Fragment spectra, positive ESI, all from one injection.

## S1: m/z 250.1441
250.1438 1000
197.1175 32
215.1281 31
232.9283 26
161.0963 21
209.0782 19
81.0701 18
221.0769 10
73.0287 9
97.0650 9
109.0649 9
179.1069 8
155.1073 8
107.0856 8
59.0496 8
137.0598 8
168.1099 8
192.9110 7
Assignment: Ion formula probably C14H20NO3+. This scan alone may not settle the call. (p = 0.79). Elutes at 1.2 min.
Peak formulas, by exact mass: 250.1438 = C14H20NO3+ (precursor); 197.1175 = C11H17O3+ (loss of C3H3N); 179.1069 = C11H15O2+ (loss of C3H5NO); 161.0963 = C11H13O+ (loss of C3H7NO2); 155.1073 = C9H15O2+ (loss of C5H5NO); 137.0598 = C8H9O2+ (loss of C6H11NO); 109.0649 = C7H9O+ (loss of C7H11NO2); 107.0856 = C8H11+ (loss of C6H9NO3); 97.0650 = C6H9O+ (loss of C8H11NO2); 81.0701 = C6H9+ (loss of C8H11NO3); 73.0287 = C3H5O2+ (loss of C11H15NO); 59.0496 = C3H7O+ (loss of C11H13NO2)

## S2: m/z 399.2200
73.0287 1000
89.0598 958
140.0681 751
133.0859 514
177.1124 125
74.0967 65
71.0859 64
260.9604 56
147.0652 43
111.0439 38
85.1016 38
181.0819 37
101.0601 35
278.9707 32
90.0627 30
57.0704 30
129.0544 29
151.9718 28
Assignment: C17H35O10+; most likely C17H34O10 as [M+H]+. No structure assigned. This scan alone may not settle the call. (p = 0.78). Elutes at 1.3 min.
Candidates for C17H34O10 [M+H]+, with the chance of each: O=COCCOCCOCCOCCOCCOCCOCCOCCO (in silico), p=12%; O=C(O)CCOCCOCCOCCOCCOCCOCCOCCO, p=11%; other, p=77%
Peak formulas, by exact mass: 177.1124 = C8H17O4+; 147.0652 = C6H11O4+; 133.0859 = C6H13O3+; 89.0598 = C4H9O2+; 73.0287 = C3H5O2+; 71.0859 = C5H11+

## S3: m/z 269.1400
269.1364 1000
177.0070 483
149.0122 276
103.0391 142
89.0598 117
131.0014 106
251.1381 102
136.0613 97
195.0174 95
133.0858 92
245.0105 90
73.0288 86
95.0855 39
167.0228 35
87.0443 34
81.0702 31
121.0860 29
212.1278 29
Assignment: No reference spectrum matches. No formula scored well. Fragments with one fitting formula: 121.0860 C5H13O3+, 103.0391 C4H7O3+, 95.0855 C7H11+, 89.0598 C4H9O2+, 87.0443 C4H7O2+, 81.0702 C6H9+, 73.0288 C3H5O2+. Often a marker: 89.0598 (polyethylene glycol unit); isomers are possible. Elutes at 1.3 min.

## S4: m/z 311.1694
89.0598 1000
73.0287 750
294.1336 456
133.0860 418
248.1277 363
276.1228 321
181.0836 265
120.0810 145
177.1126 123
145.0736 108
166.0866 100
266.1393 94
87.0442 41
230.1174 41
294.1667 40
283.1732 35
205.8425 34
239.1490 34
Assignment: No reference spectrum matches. No formula scored well. Fragments with one fitting formula: 120.0810 C8H10N+, 89.0598 C4H9O2+, 73.0287 C3H5O2+. Often a marker: 89.0598 (polyethylene glycol unit); isomers are possible. Elutes at 1.3 min.

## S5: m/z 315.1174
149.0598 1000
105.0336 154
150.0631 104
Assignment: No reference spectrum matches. Tentative formulas, best first: C13H19N2O7+ 0.11. Elutes at 1.2 min.

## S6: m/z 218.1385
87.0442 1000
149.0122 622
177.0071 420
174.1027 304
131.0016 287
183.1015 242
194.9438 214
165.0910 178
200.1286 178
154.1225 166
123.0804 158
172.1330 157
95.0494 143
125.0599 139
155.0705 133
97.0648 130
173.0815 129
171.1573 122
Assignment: C10H20NO4+; most likely C10H16O4 as [M+NH4]+. No structure assigned. (p = 0.79). Elutes at 1.3 min.
Peak formulas, by exact mass: 200.1286 = C10H18NO3+ (loss of H2O); 183.1015 = C10H15O3+ (loss of H2O + NH3); 173.0815 = C8H13O4+ (loss of C2H7N); 172.1330 = C9H18NO2+ (loss of CH2O2); 165.0910 = C10H13O2+ (loss of 2 H2O + NH3); 155.0705 = C8H11O3+ (loss of C2H9NO); 154.1225 = C9H16NO+ (loss of CH2O2 + H2O); 125.0599 = C7H9O2+ (loss of C3H11NO2); 123.0804 = C8H11O+ (loss of C2H9NO3); 97.0648 = C6H9O+ (loss of C4H11NO3); 95.0494 = C6H7O+ (loss of C4H13NO3); 87.0442 = C4H7O2+ (loss of C6H13NO2)

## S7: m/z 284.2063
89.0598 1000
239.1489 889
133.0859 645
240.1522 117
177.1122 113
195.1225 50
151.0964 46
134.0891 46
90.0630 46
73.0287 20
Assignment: [M+NH4]+ of C12H26O6; best candidate, uncertain: 3,6,9,12,15-Pentaoxaheptadecan-1-ol, CCOCCOCCOCCOCCOCCO. Likely class: Organooxygen compounds. (p = 0.55). Elutes at 1.2 min.
Candidates for C12H26O6 [M+NH4]+, with the chance of each: 3,6,9,12,15-Pentaoxaheptadecan-1-ol, CCOCCOCCOCCOCCOCCO, p=55%; other, p=45%
Peak formulas, by exact mass: 239.1489 = C10H23O6+ (loss of C2H7N); 195.1225 = C8H19O5+ (loss of C4H11NO); 151.0964 = C6H15O4+ (loss of C6H15NO2); 133.0859 = C6H13O3+ (loss of C6H17NO3); 89.0598 = C4H9O2+ (loss of C8H21NO4)

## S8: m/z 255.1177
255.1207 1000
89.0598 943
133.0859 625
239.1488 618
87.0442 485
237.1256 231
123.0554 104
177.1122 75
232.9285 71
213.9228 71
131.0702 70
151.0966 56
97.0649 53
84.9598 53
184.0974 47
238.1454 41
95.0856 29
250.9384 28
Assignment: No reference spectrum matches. No formula scored well. Fragments with one fitting formula: 89.0598 C4H9O2+, 87.0442 C4H7O2+. Often a marker: 89.0598 (polyethylene glycol unit); isomers are possible. Elutes at 1.3 min.

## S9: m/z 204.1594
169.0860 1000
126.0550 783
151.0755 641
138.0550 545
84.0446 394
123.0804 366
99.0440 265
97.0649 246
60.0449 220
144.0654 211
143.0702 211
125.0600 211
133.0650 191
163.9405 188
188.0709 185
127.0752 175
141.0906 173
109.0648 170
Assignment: The ion is C10H22NO3+. This scan alone may not settle the call. Much of the strong signal is not assigned to this ion. Elutes at 1.4 min.

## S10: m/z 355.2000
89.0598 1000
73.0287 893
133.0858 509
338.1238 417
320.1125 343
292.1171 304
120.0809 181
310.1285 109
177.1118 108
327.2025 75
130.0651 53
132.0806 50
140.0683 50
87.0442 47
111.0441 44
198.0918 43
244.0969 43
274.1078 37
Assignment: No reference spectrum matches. No formula scored well. Fragments with one fitting formula: 132.0806 C9H10N+, 130.0651 C9H8N+, 120.0809 C8H10N+, 89.0598 C4H9O2+, 73.0287 C3H5O2+. Often a marker: 120.0809 (phenylalanine immonium), 89.0598 (polyethylene glycol unit); isomers are possible. Elutes at 1.2 min.

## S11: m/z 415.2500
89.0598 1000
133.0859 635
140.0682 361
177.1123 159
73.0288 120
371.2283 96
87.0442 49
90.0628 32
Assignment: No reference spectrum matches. No formula scored well. Fragments with one fitting formula: 89.0598 C4H9O2+, 73.0288 C3H5O2+. Often a marker: 89.0598 (polyethylene glycol unit); isomers are possible. Elutes at 1.3 min.

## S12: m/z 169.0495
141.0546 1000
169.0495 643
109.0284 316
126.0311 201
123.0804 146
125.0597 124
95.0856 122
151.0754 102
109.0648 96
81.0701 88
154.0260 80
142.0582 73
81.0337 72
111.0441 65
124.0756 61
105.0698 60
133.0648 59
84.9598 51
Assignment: C8H9O4+; most likely C8H8O4 as [M+H]+. No structure assigned. (p = 0.86). Elutes at 1.2 min.
Peak formulas, by exact mass: 169.0495 = C8H9O4+ (precursor); 141.0546 = C7H9O3+ (loss of CO); 126.0311 = C6H6O3+•; 125.0597 = C7H9O2+ (loss of CO2); 111.0441 = C6H7O2+ (loss of C2H2O2); 109.0284 = C6H5O2+ (loss of C2H4O2); 81.0701 = C6H9+ (loss of C2O4); 81.0337 = C5H5O+ (loss of C3H4O3)

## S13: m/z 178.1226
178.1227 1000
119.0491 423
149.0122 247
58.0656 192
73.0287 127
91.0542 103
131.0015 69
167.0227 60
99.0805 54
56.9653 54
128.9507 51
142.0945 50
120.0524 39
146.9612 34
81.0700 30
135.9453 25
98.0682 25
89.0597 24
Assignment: Tentatively trimethyl(phenacyl)azanium, C[N+](C)(C)CC(=O)c1ccccc1 or a related isomer (C11H16NO, [M]+). (p = 0.51). Elutes at 1.2 min.
Candidates for C11H16NO [M]+, with the chance of each: trimethyl(phenacyl)azanium, C[N+](C)(C)CC(=O)c1ccccc1, p=25%; other, p=75%
Peak formulas, by exact mass: 178.1227 = C11H16NO+ (precursor); 119.0491 = C8H7O+ (loss of C3H9N); 99.0805 = C6H11O+ (loss of C5H5N); 91.0542 = C7H7+ (loss of C4H9NO); 81.0700 = C6H9+ (loss of C5H7NO); 58.0656 = C3H8N+ (loss of C8H8O)

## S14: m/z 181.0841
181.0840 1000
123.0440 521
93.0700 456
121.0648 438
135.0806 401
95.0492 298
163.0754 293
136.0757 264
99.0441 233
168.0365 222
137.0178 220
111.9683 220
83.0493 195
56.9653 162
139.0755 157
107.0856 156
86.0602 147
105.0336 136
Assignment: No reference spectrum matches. No formula scored well. Fragments with one fitting formula: 107.0856 C8H11+, 93.0700 C7H9+, 86.0602 C4H8NO+. Elutes at 1.4 min.

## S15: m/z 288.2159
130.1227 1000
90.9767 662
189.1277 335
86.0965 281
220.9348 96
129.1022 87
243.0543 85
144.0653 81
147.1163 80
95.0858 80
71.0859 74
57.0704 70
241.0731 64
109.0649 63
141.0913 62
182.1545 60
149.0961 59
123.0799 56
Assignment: Ion formula probably C15H30NO4+. This scan alone may not settle the call. (p = 0.72). Elutes at 1.3 min.
Peak formulas, by exact mass: 189.1277 = C13H17O+ (loss of C2H13NO3); 182.1545 = C11H20NO+ (loss of C4H10O3); 149.0961 = C10H13O+ (loss of C5H17NO3); 147.1163 = C11H15+ (loss of C4H15NO4); 144.0653 = C6H10NO3+ (loss of C9H20O); 141.0913 = C8H13O2+ (loss of C7H17NO2); 130.1227 = C7H16NO+ (loss of C8H14O3); 123.0799 = C8H11O+ (loss of C7H19NO3); 109.0649 = C7H9O+ (loss of C8H21NO3); 95.0858 = C7H11+ (loss of C8H19NO4); 86.0965 = C5H12N+; 71.0859 = C5H11+; 57.0704 = C4H9+

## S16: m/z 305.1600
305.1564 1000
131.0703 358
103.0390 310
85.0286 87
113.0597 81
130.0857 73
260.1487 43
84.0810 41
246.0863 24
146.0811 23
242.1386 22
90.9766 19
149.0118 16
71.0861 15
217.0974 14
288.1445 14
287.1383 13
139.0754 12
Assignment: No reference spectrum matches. Tentative formulas, best first: C15H21N4O3+ 0.21. Fragments with one fitting formula: 146.0811 C6H12NO3+, 103.0390 C4H7O3+, 85.0286 C4H5O2+, 84.0810 C5H10N+. Elutes at 1.3 min.

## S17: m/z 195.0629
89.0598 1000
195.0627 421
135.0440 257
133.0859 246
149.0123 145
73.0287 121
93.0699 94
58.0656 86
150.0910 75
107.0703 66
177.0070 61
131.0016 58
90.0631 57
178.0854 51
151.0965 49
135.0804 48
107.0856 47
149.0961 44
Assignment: Ion formula probably C8H12NaO4+. (p = 0.79). Elutes at 1.4 min.
Peak formulas, by exact mass: 195.0627 = C8H12NaO4+ (precursor); 135.0440 = C8H7O2+ (loss of H5NaO2); 107.0703 = C4H11O3+ (loss of C4HNaO); 93.0699 = C7H9+ (loss of CH3NaO4); 89.0598 = C4H9O2+ (loss of C4H3NaO2); 73.0287 = C3H5O2+ (loss of C5H7NaO2)

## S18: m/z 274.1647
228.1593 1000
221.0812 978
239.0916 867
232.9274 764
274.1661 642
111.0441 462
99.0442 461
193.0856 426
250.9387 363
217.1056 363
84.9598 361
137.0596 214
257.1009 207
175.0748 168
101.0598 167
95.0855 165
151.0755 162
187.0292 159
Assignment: Ion formula probably C13H24NO5+. (p = 0.76). Elutes at 1.3 min.
Peak formulas, by exact mass: 274.1661 = C13H24NO5+ (precursor); 228.1593 = C12H22NO3+ (loss of CH2O2); 217.1056 = C10H17O5+ (loss of C3H7N); 193.0856 = C11H13O3+ (loss of C2H11NO2); 175.0748 = C11H11O2+ (loss of C2H13NO3); 137.0596 = C8H9O2+ (loss of C5H15NO3); 111.0441 = C6H7O2+ (loss of C7H17NO3); 101.0598 = C5H9O2+ (loss of C8H15NO3); 99.0442 = C5H7O2+ (loss of C8H17NO3); 95.0855 = C7H11+ (loss of C6H13NO5)

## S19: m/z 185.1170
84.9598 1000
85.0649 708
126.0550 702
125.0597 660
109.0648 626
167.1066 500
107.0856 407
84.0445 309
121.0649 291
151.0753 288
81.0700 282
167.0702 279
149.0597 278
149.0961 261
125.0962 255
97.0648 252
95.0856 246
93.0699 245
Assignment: C10H17O3+; most likely C10H16O3 as [M+H]+. No structure assigned. (p = 0.82). Elutes at 1.2 min.
Peak formulas, by exact mass: 167.1066 = C10H15O2+ (loss of H2O); 151.0753 = C9H11O2+ (loss of CH6O); 149.0961 = C10H13O+ (loss of 2 H2O); 125.0962 = C8H13O+ (loss of C2H4O2); 125.0597 = C7H9O2+ (loss of C3H8O); 121.0649 = C8H9O+ (loss of C2H8O2); 109.0648 = C7H9O+ (loss of C3H8O2); 107.0856 = C8H11+ (loss of C2H6O3); 97.0648 = C6H9O+ (loss of C4H8O2); 95.0856 = C7H11+ (loss of C3H6O3); 93.0699 = C7H9+ (loss of C3H8O3); 85.0649 = C5H9O+ (loss of C5H8O2); 81.0700 = C6H9+ (loss of C4H8O3)

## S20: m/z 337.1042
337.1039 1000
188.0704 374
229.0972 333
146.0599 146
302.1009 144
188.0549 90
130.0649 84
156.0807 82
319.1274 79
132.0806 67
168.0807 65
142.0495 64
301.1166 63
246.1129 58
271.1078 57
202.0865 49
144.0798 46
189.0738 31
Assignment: Likely metal adduct ion. (p = 0.53). Elutes at 1.2 min.

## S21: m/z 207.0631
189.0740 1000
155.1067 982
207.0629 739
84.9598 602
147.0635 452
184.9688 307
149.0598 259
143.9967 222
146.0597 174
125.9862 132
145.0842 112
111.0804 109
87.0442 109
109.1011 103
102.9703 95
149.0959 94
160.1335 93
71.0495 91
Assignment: The ion is C9H12NaO4+. Another ion of the same compound would help confirm this. Much of the strong signal is not assigned to this ion. Elutes at 1.2 min.

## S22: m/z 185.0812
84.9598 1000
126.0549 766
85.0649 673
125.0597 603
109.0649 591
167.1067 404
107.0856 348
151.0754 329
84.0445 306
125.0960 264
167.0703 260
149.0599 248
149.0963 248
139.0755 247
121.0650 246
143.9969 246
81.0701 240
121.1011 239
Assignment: C9H13O4+; most likely C9H12O4 as [M+H]+. No structure assigned. (p = 0.79). Elutes at 1.2 min.
Peak formulas, by exact mass: 167.0703 = C9H11O3+ (loss of H2O); 149.0599 = C9H9O2+ (loss of 2 H2O); 139.0755 = C8H11O2+ (loss of CH2O2); 125.0597 = C7H9O2+ (loss of C2H4O2); 121.0650 = C8H9O+ (loss of CH2O2 + H2O); 109.0649 = C7H9O+ (loss of C2H4O3); 107.0856 = C8H11+ (loss of CH2O4); 85.0649 = C5H9O+ (loss of C4H4O3); 81.0701 = C6H9+ (loss of C3H4O4)

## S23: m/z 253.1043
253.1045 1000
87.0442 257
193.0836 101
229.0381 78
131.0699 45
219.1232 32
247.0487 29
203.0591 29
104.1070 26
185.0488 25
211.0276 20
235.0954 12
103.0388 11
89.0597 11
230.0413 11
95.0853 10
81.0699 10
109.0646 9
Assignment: C11H18NaO5+; most likely C11H18O5 as [M+Na]+. No structure assigned. This scan alone may not settle the call. (p = 0.89). Elutes at 1.4 min.
Peak formulas, by exact mass: 253.1045 = C11H18NaO5+ (precursor); 235.0954 = C11H16NaO4+ (loss of H2O); 193.0836 = C9H14NaO3+ (loss of C2H4O2); 131.0699 = C6H11O3+ (loss of C5H7NaO2); 103.0388 = C4H7O3+ (loss of C7H11NaO2); 89.0597 = C4H9O2+ (loss of C7H9NaO3); 87.0442 = C4H7O2+ (loss of C7H11NaO3)

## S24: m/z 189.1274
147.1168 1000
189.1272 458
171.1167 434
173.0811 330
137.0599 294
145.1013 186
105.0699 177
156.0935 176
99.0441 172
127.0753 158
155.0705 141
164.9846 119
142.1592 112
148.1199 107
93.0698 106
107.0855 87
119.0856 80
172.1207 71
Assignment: Ion formula probably C13H17O+. (p = 0.78). Elutes at 1.3 min.
Peak formulas, by exact mass: 189.1272 = C13H17O+ (precursor); 171.1167 = C13H15+ (loss of H2O); 156.0935 = C12H12+•; 147.1168 = C11H15+ (loss of C2H2O); 145.1013 = C11H13+ (loss of C2H4O); 119.0856 = C9H11+ (loss of C4H6O); 107.0855 = C8H11+ (loss of C5H6O); 105.0699 = C8H9+ (loss of C5H8O); 93.0698 = C7H9+ (loss of C6H8O)

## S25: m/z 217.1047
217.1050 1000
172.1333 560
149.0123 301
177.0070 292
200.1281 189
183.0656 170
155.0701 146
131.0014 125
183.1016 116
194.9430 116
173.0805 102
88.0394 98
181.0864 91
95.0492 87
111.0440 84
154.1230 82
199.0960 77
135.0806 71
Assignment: Ion formula probably C9H14N4NaO+. This scan alone may not settle the call. Much of the strong signal is not assigned to this ion. Elutes at 1.3 min.

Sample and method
Species: Homo sapiens
Acquired on: Q Exactive
Study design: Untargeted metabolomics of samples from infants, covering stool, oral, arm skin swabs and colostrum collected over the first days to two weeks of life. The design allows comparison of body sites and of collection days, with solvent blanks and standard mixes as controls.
Sample: method: C18 reverse phase, positive ESI, Q Exactive; time: day 2; extract: ethanol-water (9:1)
